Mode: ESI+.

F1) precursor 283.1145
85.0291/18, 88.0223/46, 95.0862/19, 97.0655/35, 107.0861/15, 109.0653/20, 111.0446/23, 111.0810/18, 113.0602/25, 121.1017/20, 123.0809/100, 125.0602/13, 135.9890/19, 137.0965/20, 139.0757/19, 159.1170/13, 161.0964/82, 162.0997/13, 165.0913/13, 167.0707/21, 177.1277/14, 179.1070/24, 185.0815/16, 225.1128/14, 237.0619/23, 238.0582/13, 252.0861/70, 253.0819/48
Mass differences fit C2H7N to 238.0582. Fragments with one fitting formula: 159.1170 C12H15+, 125.0602 C7H9O2+, 123.0809 C8H11O+, 121.1017 C9H13+, 113.0602 C6H9O2+, 111.0810 C7H11O+, 111.0446 C6H7O2+, 109.0653 C7H9O+, 107.0861 C8H11+, 97.0655 C6H9O+, 95.0862 C7H11+, 85.0291 C4H5O2+. Retention 11.7 min.

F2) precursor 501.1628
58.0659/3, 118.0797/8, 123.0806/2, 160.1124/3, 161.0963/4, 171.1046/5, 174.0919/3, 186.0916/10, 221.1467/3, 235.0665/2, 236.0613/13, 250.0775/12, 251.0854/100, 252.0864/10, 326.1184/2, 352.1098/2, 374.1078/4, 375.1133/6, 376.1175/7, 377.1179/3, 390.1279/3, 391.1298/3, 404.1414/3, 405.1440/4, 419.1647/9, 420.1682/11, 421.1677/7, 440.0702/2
[2M+H]+ of C12H14N2O2S; best candidate, uncertain: Dansylamide, CN(C)c1cccc2c(S(N)(=O)=O)cccc12. Another ion of the same compound would help confirm this. Retention 11.7 min.
Peak formulas, by exact mass: 186.0916 C12H12NO+; 250.0775 C12H14N2O2S+•; 251.0854 C12H15N2O2S+; 375.1133 C17H19N4O4S+; 376.1175 C18H22N3O2S2+; 405.1440 C19H25N4O2S2+

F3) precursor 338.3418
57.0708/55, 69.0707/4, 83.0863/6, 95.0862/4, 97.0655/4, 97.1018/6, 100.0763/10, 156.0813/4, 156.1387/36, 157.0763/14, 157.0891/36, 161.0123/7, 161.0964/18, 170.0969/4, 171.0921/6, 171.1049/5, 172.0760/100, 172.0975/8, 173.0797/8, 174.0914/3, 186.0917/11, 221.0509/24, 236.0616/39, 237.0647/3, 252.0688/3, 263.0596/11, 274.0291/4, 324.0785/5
Ion formula probably C22H44NO+. Retention 11.7 min.

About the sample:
Source given for the study: environmental samples
Method: amino acid targeted analysis
Material: fracking fluid
Study: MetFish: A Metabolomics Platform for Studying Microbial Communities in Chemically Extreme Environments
